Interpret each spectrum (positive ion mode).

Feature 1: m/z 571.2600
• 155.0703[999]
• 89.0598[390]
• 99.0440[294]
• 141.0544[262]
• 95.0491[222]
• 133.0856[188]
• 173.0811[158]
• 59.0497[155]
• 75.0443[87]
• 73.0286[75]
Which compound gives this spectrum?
Best ion formula, uncertain: C24H43O15+. This scan alone may not settle the call. Observed at 5.5 min.
Possible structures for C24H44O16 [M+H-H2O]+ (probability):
- COCC1OC(OC2C(COC)OC(OC3C(COC)OC(O)C(OC)C3O)C(OC)C2O)C(OC)C(O)C1O: 0.10
- COCC1OC(OC2C(COC)OC(OC3C(COC)OC(O)C(O)C3OC)C(O)C2OC)C(O)C(OC)C1O: 0.04
- COC1C(O)OC(CO)C(OC2OC(CO)C(OC3OC(CO)C(O)C(OC)C3OC)C(OC)C2OC)C1OC: 0.03
- other: 0.83
Peak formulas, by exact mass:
- 173.0811 C8H13O4+
- 155.0703 C8H11O3+
- 141.0544 C7H9O3+
- 133.0856 C6H13O3+
- 99.0440 C5H7O2+
- 95.0491 C6H7O+
- 89.0598 C4H9O2+
- 75.0443 C3H7O2+
- 73.0286 C3H5O2+
- 59.0497 C3H7O+

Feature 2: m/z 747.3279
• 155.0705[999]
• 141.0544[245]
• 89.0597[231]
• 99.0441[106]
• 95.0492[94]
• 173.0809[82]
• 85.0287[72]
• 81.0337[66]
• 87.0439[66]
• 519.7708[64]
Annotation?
Best ion formula, uncertain: C31H55O20+. Another ion of the same compound would help confirm this. Observed at 5.5 min.
Peak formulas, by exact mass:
- 173.0809 C8H13O4+
- 155.0705 C8H11O3+
- 141.0544 C7H9O3+
- 99.0441 C5H7O2+
- 95.0492 C6H7O+
- 89.0597 C4H9O2+
- 87.0439 C4H7O2+
- 85.0287 C4H5O2+
- 81.0337 C5H5O+

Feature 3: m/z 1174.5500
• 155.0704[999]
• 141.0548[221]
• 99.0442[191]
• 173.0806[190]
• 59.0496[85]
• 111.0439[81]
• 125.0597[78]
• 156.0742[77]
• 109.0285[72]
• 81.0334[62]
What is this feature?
Low-mass fragments fit 155.0704 C8H11O3+, 141.0548 C7H9O3+, 125.0597 C7H9O2+, 111.0439 C6H7O2+, 109.0285 C6H5O2+, 99.0442 C5H7O2+, 81.0334 C5H5O+, 59.0496 C3H7O+. Observed at 5.5 min.

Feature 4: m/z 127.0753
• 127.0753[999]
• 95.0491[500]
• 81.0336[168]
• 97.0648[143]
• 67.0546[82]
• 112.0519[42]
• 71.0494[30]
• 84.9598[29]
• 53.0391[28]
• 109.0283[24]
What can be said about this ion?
C7H11O2+; most likely C7H10O2 as [M+H]+. No structure assigned. Observed at 5.5 min.
Peak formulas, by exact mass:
- 127.0753 precursor
- 97.0648 C6H9O+ (CH2O lost)
- 95.0491 C6H7O+ (CH4O lost)
- 81.0336 C5H5O+ (C2H6O lost)
- 71.0494 C4H7O+ (C3H4O lost)
- 67.0546 C5H7+ (C2H4O2 lost)
- 53.0391 C4H5+ (C3H6O2 lost)

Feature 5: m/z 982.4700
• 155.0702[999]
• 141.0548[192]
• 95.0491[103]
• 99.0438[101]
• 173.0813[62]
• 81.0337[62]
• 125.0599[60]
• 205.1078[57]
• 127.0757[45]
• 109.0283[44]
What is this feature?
Low-mass fragments fit 155.0702 C8H11O3+, 141.0548 C7H9O3+, 125.0599 C7H9O2+, 95.0491 C6H7O+, 81.0337 C5H5O+. Observed at 5.5 min.

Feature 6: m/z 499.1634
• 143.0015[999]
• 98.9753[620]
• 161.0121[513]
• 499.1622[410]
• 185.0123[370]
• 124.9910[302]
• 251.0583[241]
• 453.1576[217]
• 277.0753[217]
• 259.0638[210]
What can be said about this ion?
Precursor loses CH2O2 to 453.1576. Observed at 5.6 min.

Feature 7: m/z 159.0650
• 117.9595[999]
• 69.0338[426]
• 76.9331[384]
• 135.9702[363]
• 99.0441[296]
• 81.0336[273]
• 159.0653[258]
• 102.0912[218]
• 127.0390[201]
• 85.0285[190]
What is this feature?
C7H11O4+; most likely C7H10O4 as [M+H]+. No structure assigned. Observed at 5.6 min.
Peak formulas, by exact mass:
- 159.0653 precursor
- 127.0390 C6H7O3+ (CH4O lost)
- 99.0441 C5H7O2+ (C2H4O2 lost)
- 85.0285 C4H5O2+ (C3H6O2 lost)
- 81.0336 C5H5O+ (C2H6O3 lost)
- 69.0338 C4H5O+ (C3H6O3 lost)

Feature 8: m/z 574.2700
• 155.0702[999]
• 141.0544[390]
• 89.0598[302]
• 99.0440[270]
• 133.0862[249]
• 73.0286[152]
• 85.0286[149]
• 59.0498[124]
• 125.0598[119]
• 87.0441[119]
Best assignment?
Best ion formula, uncertain: C23H44NO15+. Observed at 5.6 min.
Peak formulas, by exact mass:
- 155.0702 C8H11O3+
- 141.0544 C7H9O3+
- 133.0862 C6H13O3+
- 125.0598 C7H9O2+
- 99.0440 C5H7O2+
- 89.0598 C4H9O2+
- 87.0441 C4H7O2+
- 85.0286 C4H5O2+
- 73.0286 C3H5O2+
- 59.0498 C3H7O+

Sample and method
Organism or sample type: Homo sapiens
MS platform: Q Exactive
Study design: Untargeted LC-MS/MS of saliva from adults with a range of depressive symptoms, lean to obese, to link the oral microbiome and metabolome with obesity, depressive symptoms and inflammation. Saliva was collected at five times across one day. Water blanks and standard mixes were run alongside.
Extract: 80% methanol
Material: saliva
Time: 10:00 h
Data set: SEED - Saliva Dataset
